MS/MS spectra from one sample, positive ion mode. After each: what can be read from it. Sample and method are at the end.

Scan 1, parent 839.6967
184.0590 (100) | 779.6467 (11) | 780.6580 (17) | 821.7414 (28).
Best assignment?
Best ion formula, uncertain: C49H96N2O6P+. This scan alone may not settle the call. Eluted at 23.4 min.

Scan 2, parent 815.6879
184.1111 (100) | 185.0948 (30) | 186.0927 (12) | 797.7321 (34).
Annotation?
A weak lead: SM 42:2;O2, C47H93N2O6P, [M+H]+. The selected precursor is its M+2 isotope peak. Eluted at 23.4 min.

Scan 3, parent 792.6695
264.2365 (54) | 600.6084 (5) (C41H78NO+) | 612.6202 (100) (C43H80O+•) | 614.6570 (16) (C43H84N+) | 630.6019 (27) (C38H80NO5+).
What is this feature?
Probably HexCer 42:2;O2, C48H91NO8, as [M+H-H2O]+. This scan alone may not settle the call. Eluted at 23.5 min.

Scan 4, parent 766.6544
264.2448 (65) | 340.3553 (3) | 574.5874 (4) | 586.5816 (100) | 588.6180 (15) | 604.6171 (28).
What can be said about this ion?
Ion formula C46H88NO7+; adduct and structure open. This scan alone may not settle the call. Eluted at 23.5 min.

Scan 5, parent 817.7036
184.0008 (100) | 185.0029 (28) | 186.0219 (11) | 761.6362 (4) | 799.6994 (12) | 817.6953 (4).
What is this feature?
Best ion formula, uncertain: C47H96N2O6P+. The selected precursor is its M+2 isotope peak. Eluted at 23.6 min.

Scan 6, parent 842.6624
184.0313 (100) | 184.9513 (3) | 580.4389 (3) | 604.6716 (10) | 622.5457 (6) | 696.6870 (3) | 717.6812 (2) | 718.6714 (4) | 766.6771 (57) | 782.6073 (11) (C45H85NO7P+ loss of C3H8O) | 783.6705 (9) | 784.6960 (37) | 813.0300 (2).
Best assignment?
Likely formula C48H92NO8P ([M+H]+, ion C48H93NO8P+). This scan alone may not settle the call. Eluted at 23.6 min.

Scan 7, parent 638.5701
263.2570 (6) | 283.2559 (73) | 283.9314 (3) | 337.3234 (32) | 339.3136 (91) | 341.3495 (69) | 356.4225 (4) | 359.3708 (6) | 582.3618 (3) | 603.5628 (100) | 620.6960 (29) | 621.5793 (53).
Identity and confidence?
Best ion formula, uncertain: C39H76NO5+. This scan alone may not settle the call. Much of the strong signal is not assigned to this ion. Eluted at 23.6 min.

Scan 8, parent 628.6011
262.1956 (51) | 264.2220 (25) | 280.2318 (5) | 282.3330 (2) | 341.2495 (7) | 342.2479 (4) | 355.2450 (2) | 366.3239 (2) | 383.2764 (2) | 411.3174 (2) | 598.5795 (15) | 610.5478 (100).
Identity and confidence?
Ion formula C42H78NO2+; adduct and structure open. This scan alone may not settle the call. Much of the strong signal is not assigned to this ion. Eluted at 23.6 min.

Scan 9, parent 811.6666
146.9818 (11) (C2H5NaO4P+) | 184.0732 (33) | 606.6191 (3) | 627.5887 (8) | 628.5992 (60) (C40H79NNaO2+) | 751.5797 (9) | 752.5927 (100) (C42H84NNaO6P+ loss of C3H9N) | 811.6661 (23) (C45H93N2NaO6P+ (precursor)).
Best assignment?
Probably SM 40:0;O2, C45H93N2O6P, as [M+Na]+. Eluted at 23.7 min.

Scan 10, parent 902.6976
184.0756 (100) (C12H10NO+) | 554.3941 (3) | 592.5444 (7) | 718.7081 (3) | 719.7877 (4) | 841.7117 (5) | 842.6898 (68) (C53H95O5P+•) | 843.6780 (40) | 851.7979 (3).
Which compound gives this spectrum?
Probably PC O-46:7, C54H96NO7P, as [M+H]+. Eluted at 23.7 min.

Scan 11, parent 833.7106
124.9997 (2) | 184.0732 (100) (C5H15NO4P+).
What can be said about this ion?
A weak lead: SM 42:0;O3, C47H97N2O7P, [M+H]+. Eluted at 23.8 min.

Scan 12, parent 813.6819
184.0292 (100) (C8H9O3P+•) | 651.6868 (3) | 753.6280 (12) (C44H86N2O5P+ loss of C3H8O) | 754.6908 (5) | 795.6940 (20).
Which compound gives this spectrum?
Likely formula C47H93N2O6P ([M+H]+, ion C47H94N2O6P+). Class: Sphingolipids. This scan alone may not settle the call. Eluted at 23.8 min.

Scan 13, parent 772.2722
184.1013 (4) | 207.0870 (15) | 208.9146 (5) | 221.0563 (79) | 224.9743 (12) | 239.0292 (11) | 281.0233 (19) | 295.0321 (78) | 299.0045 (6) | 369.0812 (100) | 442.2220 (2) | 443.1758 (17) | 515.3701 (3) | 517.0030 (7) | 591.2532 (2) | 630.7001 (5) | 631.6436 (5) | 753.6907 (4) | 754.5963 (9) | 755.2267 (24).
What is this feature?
Likely siloxane background ion. This scan alone may not settle the call. Eluted at 23.9 min.

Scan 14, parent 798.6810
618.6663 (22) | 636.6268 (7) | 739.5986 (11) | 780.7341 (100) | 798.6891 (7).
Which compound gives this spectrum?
Best ion formula, uncertain: C47H92NO8+. This scan alone may not settle the call. Much of the strong signal is not assigned to this ion. Eluted at 24.0 min.

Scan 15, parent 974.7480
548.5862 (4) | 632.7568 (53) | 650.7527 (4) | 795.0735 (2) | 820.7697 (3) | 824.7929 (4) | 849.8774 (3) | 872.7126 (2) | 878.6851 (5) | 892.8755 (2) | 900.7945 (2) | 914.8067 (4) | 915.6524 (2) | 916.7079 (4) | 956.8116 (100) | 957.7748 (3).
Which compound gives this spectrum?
Best ion formula, uncertain: C54H104NO13+. This scan alone may not settle the call. Much of the strong signal is not assigned to this ion. Eluted at 24.0 min.

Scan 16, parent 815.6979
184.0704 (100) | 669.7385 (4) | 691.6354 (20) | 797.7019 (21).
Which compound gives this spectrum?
Ion formula C47H96N2O6P+; adduct and structure open. Eluted at 24.1 min.

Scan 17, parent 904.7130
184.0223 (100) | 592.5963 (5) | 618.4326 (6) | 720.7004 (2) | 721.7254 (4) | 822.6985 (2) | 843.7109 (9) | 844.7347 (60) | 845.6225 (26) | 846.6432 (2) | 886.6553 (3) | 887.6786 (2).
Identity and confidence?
Best ion formula, uncertain: C54H99NO7P+. This scan alone may not settle the call. Eluted at 24.1 min.

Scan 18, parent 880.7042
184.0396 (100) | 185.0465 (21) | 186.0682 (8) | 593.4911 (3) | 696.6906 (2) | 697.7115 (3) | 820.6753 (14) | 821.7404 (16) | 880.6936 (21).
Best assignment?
A weak lead: PC O-44:5, C52H96NO7P, [M+H]+. The selected precursor is its M+2 isotope peak. Eluted at 24.1 min.

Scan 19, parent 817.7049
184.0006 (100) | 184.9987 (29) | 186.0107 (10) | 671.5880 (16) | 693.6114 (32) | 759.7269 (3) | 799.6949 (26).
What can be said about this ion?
Best ion formula, uncertain: C47H96N2O6P+. The selected precursor is its M+2 isotope peak. Eluted at 24.1 min.

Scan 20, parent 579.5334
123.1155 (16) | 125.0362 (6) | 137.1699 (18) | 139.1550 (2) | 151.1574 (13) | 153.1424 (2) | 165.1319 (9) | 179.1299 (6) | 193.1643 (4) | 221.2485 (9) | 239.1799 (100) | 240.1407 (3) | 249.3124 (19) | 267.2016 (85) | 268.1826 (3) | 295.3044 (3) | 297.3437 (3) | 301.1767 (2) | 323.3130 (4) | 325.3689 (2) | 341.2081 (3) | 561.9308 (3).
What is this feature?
Best ion formula, uncertain: C37H71O4+. Eluted at 24.2 min.

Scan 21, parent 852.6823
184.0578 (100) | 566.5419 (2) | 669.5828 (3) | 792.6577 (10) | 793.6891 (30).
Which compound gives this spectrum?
Ion formula C50H95NO7P+; adduct and structure open. This scan alone may not settle the call. Eluted at 24.2 min.

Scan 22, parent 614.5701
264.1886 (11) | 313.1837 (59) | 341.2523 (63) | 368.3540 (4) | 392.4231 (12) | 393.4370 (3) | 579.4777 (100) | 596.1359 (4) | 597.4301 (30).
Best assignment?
Best ion formula, uncertain: C37H76NO5+. This scan alone may not settle the call. Eluted at 24.2 min.

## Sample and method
MS platform: LTQ Velos ETD
Method: LC-MS/MS lipidomics positive mode
Run type: pooled QC
Study: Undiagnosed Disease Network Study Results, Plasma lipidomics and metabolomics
